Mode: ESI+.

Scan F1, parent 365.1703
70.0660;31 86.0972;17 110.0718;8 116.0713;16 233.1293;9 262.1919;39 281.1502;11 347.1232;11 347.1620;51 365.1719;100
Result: Best ion formula, uncertain: C18H25N2O6+. This spectrum alone may not be enough to confirm it. Confidence 0.62. RT 6.8 min.
Peak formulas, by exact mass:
  70.0660 C4H8N+
  86.0972 C5H12N+
  116.0713 C5H10NO2+
  233.1293 C13H17N2O2+
  281.1502 C14H21N2O4+
  347.1620 C18H23N2O5+
  365.1719 C18H25N2O6+ (precursor)

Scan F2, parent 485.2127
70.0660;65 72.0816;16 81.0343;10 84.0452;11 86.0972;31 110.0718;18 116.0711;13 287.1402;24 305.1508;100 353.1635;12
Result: Likely formula C22H32N2O10 ([M+H]+, ion C22H33N2O10+). Confidence 0.71. RT 6.8 min.
Peak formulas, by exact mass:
  70.0660 C4H8N+
  72.0816 C4H10N+
  81.0343 C5H5O+
  84.0452 C4H6NO+
  86.0972 C5H12N+
  116.0711 C5H10NO2+
  287.1402 C16H19N2O3+
  305.1508 C16H21N2O4+
  353.1635 C21H23NO4+•

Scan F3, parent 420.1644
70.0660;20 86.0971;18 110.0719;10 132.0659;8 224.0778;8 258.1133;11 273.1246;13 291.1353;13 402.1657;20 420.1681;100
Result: Precursor loses C6H10O5 to 258.1133. By mass alone: 132.0659 C5H10NO3+, 110.0719 C5H8N3+, 86.0971 C5H12N+, 70.0660 C4H8N+. Often a marker: 110.0719 (histidine immonium), 86.0971 (leucine or isoleucine immonium), 70.0660 (proline immonium); isomers are possible. RT 6.8 min.

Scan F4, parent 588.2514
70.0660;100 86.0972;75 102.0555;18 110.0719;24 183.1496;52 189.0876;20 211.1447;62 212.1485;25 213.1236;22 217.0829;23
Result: By mass alone: 110.0719 C5H8N3+, 102.0555 C4H8NO2+, 86.0972 C5H12N+, 70.0660 C4H8N+. Often a marker: 110.0719 (histidine immonium), 86.0972 (leucine or isoleucine immonium), 70.0660 (proline immonium); isomers are possible. RT 6.8 min.

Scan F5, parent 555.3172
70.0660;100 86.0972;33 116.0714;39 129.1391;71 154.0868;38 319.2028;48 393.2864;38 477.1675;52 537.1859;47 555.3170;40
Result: By mass alone: 154.0868 C8H12NO2+, 129.1391 C7H17N2+, 116.0714 C5H10NO2+, 86.0972 C5H12N+, 70.0660 C4H8N+. Often a marker: 86.0972 (leucine or isoleucine immonium), 70.0660 (proline immonium); isomers are possible. RT 6.8 min.

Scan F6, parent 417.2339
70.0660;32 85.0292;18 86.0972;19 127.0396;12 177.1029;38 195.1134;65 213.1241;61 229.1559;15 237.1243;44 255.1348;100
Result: Best ion formula, uncertain: C18H33N4O7+. This spectrum alone may not be enough to confirm it. Confidence 0.54. RT 6.8 min.
Peak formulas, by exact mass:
  70.0660 C4H8N+
  85.0292 C4H5O2+
  86.0972 C5H12N+
  127.0396 C6H7O3+
  177.1029 C10H13N2O+
  195.1134 C10H15N2O2+
  213.1241 C10H17N2O3+
  229.1559 C11H21N2O3+
  237.1243 C12H17N2O3+
  255.1348 C12H19N2O4+

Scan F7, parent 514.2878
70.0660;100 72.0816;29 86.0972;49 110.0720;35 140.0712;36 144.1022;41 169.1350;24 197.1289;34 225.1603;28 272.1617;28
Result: By mass alone: 144.1022 C7H14NO2+, 140.0712 C7H10NO2+, 110.0720 C5H8N3+, 86.0972 C5H12N+, 72.0816 C4H10N+, 70.0660 C4H8N+. Often a marker: 110.0720 (histidine immonium), 86.0972 (leucine or isoleucine immonium), 70.0660 (proline immonium); isomers are possible. RT 6.8 min.

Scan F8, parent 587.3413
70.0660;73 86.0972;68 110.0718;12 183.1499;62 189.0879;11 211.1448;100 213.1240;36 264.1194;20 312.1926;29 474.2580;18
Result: By mass alone: 110.0718 C5H8N3+, 86.0972 C5H12N+, 70.0660 C4H8N+. Often a marker: 86.0972 (leucine or isoleucine immonium), 70.0660 (proline immonium); isomers are possible. RT 6.8 min.

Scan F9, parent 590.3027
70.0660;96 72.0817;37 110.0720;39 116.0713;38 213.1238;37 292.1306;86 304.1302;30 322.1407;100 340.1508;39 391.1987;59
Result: Best ion formula, uncertain: C29H44N5O6S+. This spectrum alone may not be enough to confirm it. Confidence 0.53. RT 6.8 min.
Peak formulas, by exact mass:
  70.0660 C4H8N+
  72.0817 C4H10N+
  110.0720 C5H8N3+
  116.0713 C5H10NO2+
  213.1238 C10H17N2O3+
  292.1306 C14H18N3O4+
  322.1407 C15H20N3O5+
  391.1987 C19H27N4O5+

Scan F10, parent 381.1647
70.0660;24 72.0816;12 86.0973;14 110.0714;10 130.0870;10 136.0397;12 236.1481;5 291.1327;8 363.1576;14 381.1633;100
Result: Likely formula C16H26N2O7 ([M+Na]+, ion C16H26N2NaO7+). Another ion of the same compound would help confirm this. Confidence 0.72. RT 6.8 min.
Peak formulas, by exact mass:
  70.0660 C4H8N+
  72.0816 C4H10N+
  86.0973 C5H12N+
  130.0870 C6H12NO2+
  136.0397 C7H6NO2+
  291.1327 C13H20N2NaO4+
  381.1633 C16H26N2NaO7+ (precursor)

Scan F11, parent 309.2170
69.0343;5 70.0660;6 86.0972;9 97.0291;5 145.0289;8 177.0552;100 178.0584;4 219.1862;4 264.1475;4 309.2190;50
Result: Best ion formula, uncertain: C17H29N2O3+. Much of the strong signal is not assigned to this ion. RT 6.8 min.

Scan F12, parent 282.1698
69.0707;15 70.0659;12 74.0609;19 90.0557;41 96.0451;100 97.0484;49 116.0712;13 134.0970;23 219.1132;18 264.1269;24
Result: Likely formula C15H23NO4 ([M+H]+, ion C15H24NO4+). Confidence 0.86. RT 6.8 min.
Peak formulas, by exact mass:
  69.0707 C5H9+
  70.0659 C4H8N+
  74.0609 C3H8NO+
  90.0557 C3H8NO2+
  96.0451 C5H6NO+
  116.0712 C5H10NO2+
  134.0970 C9H12N+

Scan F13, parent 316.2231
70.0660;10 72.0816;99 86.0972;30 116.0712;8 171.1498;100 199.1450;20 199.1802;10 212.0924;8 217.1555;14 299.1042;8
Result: [M+H]+ of C15H29N3O4; a weak lead is CC(C)C(N)C(=O)NC(C(=O)NC(C(=O)O)C(C)C)C(C)C or something close to it. Class: Polypeptides. Confidence 0.69. RT 6.8 min.
Ranked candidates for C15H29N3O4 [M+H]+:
  CC(C)C(N)C(=O)NC(C(=O)NC(C(=O)O)C(C)C)C(C)C, p=69%
  something else, p=31%
Peak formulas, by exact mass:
  70.0660 C4H8N+
  72.0816 C4H10N+
  86.0972 C5H12N+
  116.0712 C5H10NO2+
  171.1498 C9H19N2O+
  199.1450 C10H19N2O2+
  217.1555 C10H21N2O3+

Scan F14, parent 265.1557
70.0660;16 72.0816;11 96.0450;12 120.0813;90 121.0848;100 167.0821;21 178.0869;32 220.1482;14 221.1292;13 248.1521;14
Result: Likely formula C14H20N2O3 ([M+H]+, ion C14H21N2O3+). Confidence 0.72. RT 6.8 min.
Peak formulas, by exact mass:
  70.0660 C4H8N+
  72.0816 C4H10N+
  96.0450 C5H6NO+
  120.0813 C8H10N+
  167.0821 C8H11N2O2+
  178.0869 C10H12NO2+
  221.1292 C12H17N2O2+
  248.1521 C14H20N2O2+•

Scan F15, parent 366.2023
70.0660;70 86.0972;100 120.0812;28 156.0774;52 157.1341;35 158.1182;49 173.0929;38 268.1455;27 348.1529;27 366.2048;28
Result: [M+H]+ of C18H27N3O5; a weak lead is Leu-Ala-Tyr, CC(C)CC(N)C(=O)NC(C)C(=O)NC(Cc1ccc(O)cc1)C(=O)O or something close to it. Class: Polypeptides. Confidence 0.50. RT 6.8 min.
Peak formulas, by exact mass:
  70.0660 C4H8N+
  86.0972 C5H12N+
  120.0812 C8H10N+
  156.0774 C6H10N3O2+
  157.1341 C8H17N2O+
  158.1182 C8H16NO2+
  173.0929 C7H13N2O3+
  268.1455 C16H18N3O+
  366.2048 C18H28N3O5+ (precursor)

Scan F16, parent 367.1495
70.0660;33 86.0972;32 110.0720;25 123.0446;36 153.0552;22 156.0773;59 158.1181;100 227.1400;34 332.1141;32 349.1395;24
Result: Best ion formula, uncertain: C17H23N2O7+. Confidence 0.81. RT 6.8 min.
Ranked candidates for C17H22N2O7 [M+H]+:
  O=C(O)C1Cc2c([nH]c3ccccc23)C(C(O)C(O)C(O)C(O)CO)N1, p=13%
  something else, p=87%
Peak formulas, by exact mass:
  70.0660 C4H8N+
  86.0972 C5H12N+
  123.0446 C7H7O2+
  153.0552 C8H9O3+
  158.1181 C8H16NO2+
  227.1400 C11H19N2O3+
  332.1141 C17H18NO6+

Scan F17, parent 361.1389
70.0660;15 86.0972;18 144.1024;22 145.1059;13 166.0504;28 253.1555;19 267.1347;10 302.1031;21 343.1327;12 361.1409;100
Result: Best ion formula, uncertain: C18H21N2O6+. This spectrum alone may not be enough to confirm it. Confidence 0.53. RT 6.8 min.
Peak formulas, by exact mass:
  70.0660 C4H8N+
  86.0972 C5H12N+
  144.1024 C7H14NO2+
  166.0504 C8H8NO3+
  302.1031 C16H16NO5+
  361.1409 C18H21N2O6+ (precursor)

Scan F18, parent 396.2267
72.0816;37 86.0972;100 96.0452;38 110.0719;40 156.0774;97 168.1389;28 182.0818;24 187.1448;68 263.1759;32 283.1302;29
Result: By mass alone: 168.1389 C10H18NO+, 156.0774 C6H10N3O2+, 110.0719 C5H8N3+, 96.0452 C5H6NO+, 86.0972 C5H12N+, 72.0816 C4H10N+. Often a marker: 110.0719 (histidine immonium), 86.0972 (leucine or isoleucine immonium); isomers are possible. Tentative formulas, best first: C23H30N3O3+ 0.17. RT 6.8 min.

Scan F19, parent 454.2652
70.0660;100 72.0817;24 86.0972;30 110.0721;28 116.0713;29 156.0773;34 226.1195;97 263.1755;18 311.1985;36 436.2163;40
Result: Best ion formula, uncertain: C21H36N5O6+. Another ion of the same compound would help confirm this. Confidence 0.63. RT 6.8 min.
Peak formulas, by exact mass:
  70.0660 C4H8N+
  72.0817 C4H10N+
  86.0972 C5H12N+
  110.0721 C5H8N3+
  116.0713 C5H10NO2+
  156.0773 C6H10N3O2+
  226.1195 C10H16N3O3+
  263.1755 C13H21N5O+•
  311.1985 C16H27N2O4+

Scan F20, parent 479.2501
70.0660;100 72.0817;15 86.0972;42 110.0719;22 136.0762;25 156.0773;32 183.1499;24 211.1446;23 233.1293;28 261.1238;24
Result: By mass alone: 156.0773 C6H10N3O2+, 136.0762 C8H10NO+, 110.0719 C5H8N3+, 86.0972 C5H12N+, 72.0817 C4H10N+, 70.0660 C4H8N+. Often a marker: 136.0762 (tyrosine immonium), 110.0719 (histidine immonium), 86.0972 (leucine or isoleucine immonium); isomers are possible. Tentative formulas, best first: C23H35N4O7+ 0.16. RT 6.8 min.

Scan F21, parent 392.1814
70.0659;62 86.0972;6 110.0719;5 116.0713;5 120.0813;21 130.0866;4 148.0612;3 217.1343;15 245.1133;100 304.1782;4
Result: Likely formula C19H25N3O6 ([M+H]+, ion C19H26N3O6+). RT 6.8 min.

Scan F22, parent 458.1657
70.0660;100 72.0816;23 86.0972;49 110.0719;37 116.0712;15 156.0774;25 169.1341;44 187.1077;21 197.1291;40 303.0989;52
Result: Best ion formula, uncertain: C20H28NO11+. Another ion of the same compound would help confirm this. RT 6.8 min.

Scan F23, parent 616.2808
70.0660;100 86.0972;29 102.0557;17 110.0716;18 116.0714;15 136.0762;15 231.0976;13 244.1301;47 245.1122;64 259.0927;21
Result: By mass alone: 136.0762 C8H10NO+, 116.0714 C5H10NO2+, 110.0716 C5H8N3+, 102.0557 C4H8NO2+, 86.0972 C5H12N+, 70.0660 C4H8N+. Often a marker: 136.0762 (tyrosine immonium), 110.0716 (histidine immonium), 86.0972 (leucine or isoleucine immonium); isomers are possible. RT 6.8 min.

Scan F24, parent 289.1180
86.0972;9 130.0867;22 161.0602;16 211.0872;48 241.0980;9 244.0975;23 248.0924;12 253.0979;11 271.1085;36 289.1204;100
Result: [M+H]+ of C15H16N2O4; best candidate, uncertain: Apaziquone, Cn1c(C=CCO)c(CO)c2c1C(=O)C=C(N1CC1)C2=O. Confidence 0.58. RT 6.8 min.
Ranked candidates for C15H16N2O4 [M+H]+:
  Apaziquone, Cn1c(C=CCO)c(CO)c2c1C(=O)C=C(N1CC1)C2=O, p=58%
  OCC(O)C(O)C(O)c1nccc2c1[nH]c1ccccc12 (in silico), p=6%
  something else, p=36%
Peak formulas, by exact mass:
  86.0972 C5H12N+
  130.0867 C6H12NO2+
  161.0602 C10H9O2+
  211.0872 C13H11N2O+
  241.0980 C14H13N2O2+
  244.0975 C14H14NO3+
  248.0924 C13H14NO4+
  253.0979 C15H13N2O2+
  271.1085 C15H15N2O3+
  289.1204 C15H17N2O4+ (precursor)

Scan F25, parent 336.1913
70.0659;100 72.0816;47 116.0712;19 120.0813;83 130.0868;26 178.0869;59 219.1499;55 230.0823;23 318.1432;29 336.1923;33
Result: Likely formula C17H25N3O4 ([M+H]+, ion C17H26N3O4+). Confidence 0.82. RT 6.8 min.
Peak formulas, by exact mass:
  70.0659 C4H8N+
  72.0816 C4H10N+
  116.0712 C5H10NO2+
  120.0813 C8H10N+
  130.0868 C6H12NO2+
  178.0869 C10H12NO2+
  219.1499 C13H19N2O+
  336.1923 C17H26N3O4+ (precursor)

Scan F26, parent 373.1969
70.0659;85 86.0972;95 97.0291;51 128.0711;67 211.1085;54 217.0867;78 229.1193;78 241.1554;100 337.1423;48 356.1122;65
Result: Precursor loses C5H8O4 to 241.1554. By mass alone: 128.0711 C6H10NO2+, 97.0291 C5H5O2+, 86.0972 C5H12N+, 70.0659 C4H8N+. Often a marker: 86.0972 (leucine or isoleucine immonium), 70.0659 (proline immonium); isomers are possible. RT 6.8 min.

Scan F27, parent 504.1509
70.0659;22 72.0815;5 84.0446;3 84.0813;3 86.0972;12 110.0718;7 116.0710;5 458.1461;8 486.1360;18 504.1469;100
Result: By mass alone: 116.0710 C5H10NO2+, 110.0718 C5H8N3+, 86.0972 C5H12N+, 84.0813 C5H10N+, 84.0446 C4H6NO+, 72.0815 C4H10N+, 70.0659 C4H8N+. Often a marker: 110.0718 (histidine immonium), 86.0972 (leucine or isoleucine immonium), 84.0813 (lysine or pipecolate immonium); isomers are possible. RT 6.8 min.

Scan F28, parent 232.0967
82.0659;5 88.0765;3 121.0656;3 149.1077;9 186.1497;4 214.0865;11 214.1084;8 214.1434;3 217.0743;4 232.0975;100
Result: Best ion formula, uncertain: C13H14NO3+. Possibly formed in the source. Confidence 0.72. RT 6.8 min.
Peak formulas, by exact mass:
  82.0659 C5H8N+
  121.0656 C8H9O+
  214.0865 C13H12NO2+
  217.0743 C12H11NO3+•
  232.0975 C13H14NO3+ (precursor)

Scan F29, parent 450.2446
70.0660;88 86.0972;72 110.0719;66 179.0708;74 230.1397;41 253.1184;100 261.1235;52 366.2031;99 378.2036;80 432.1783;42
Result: By mass alone: 110.0719 C5H8N3+, 86.0972 C5H12N+, 70.0660 C4H8N+. Often a marker: 110.0719 (histidine immonium), 86.0972 (leucine or isoleucine immonium), 70.0660 (proline immonium); isomers are possible. RT 6.8 min.

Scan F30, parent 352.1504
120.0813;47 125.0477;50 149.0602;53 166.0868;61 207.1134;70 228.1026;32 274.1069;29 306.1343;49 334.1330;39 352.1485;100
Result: By mass alone: 120.0813 C8H10N+. Often a marker: 120.0813 (phenylalanine immonium); isomers are possible. Tentative formulas, best first: C16H22N3O6+ 0.44. RT 6.8 min.

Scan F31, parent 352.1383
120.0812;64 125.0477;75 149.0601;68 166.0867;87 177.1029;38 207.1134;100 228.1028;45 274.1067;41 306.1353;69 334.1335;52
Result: The ion is C17H22NO7+. Confidence 0.99. RT 6.8 min.
Peak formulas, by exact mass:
  120.0812 C8H10N+
  125.0477 C6H7NO2+•
  149.0601 C9H9O2+
  166.0867 C9H12NO2+
  228.1028 C14H14NO2+
  274.1067 C12H18O7+•
  306.1353 C16H20NO5+

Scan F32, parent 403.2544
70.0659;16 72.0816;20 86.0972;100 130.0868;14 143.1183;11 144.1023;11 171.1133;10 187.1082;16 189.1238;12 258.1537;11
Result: By mass alone: 171.1133 C8H15N2O2+, 144.1023 C7H14NO2+, 143.1183 C7H15N2O+, 130.0868 C6H12NO2+, 86.0972 C5H12N+, 72.0816 C4H10N+, 70.0659 C4H8N+. Often a marker: 86.0972 (leucine or isoleucine immonium), 70.0659 (proline immonium); isomers are possible. Tentative formulas, best first: C18H35N4O6+ 0.30. RT 6.8 min.

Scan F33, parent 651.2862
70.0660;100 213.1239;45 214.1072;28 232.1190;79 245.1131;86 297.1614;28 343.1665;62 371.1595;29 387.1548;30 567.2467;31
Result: By mass alone: 70.0660 C4H8N+. Often a marker: 70.0660 (proline immonium); isomers are possible. RT 6.8 min.

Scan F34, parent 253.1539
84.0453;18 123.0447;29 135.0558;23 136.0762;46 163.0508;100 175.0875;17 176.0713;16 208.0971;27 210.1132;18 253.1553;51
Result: Best ion formula, uncertain: C13H21N2O3+. This scan alone may not settle the call. Confidence 0.80. RT 6.8 min.
Peak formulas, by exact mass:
  84.0453 C4H6NO+
  123.0447 C7H7O2+
  135.0558 C7H7N2O+
  136.0762 C8H10NO+
  175.0875 C10H11N2O+
  176.0713 C10H10NO2+
  208.0971 C11H14NO3+
  210.1132 C11H16NO3+
  253.1553 C13H21N2O3+ (precursor)

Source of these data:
Source given for the study: cereal vinegar sediment (food)
Mass spectrometer: Q Exactive HF-X
Preparation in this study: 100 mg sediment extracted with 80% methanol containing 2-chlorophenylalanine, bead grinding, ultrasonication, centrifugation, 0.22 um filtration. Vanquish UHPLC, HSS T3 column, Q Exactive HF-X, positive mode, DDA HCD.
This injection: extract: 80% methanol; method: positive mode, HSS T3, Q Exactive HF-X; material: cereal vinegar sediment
Dataset: LC-MS raw data for cereal vinegar sediments
Tags: cereal vinegar sediment, LC-MS
MassIVE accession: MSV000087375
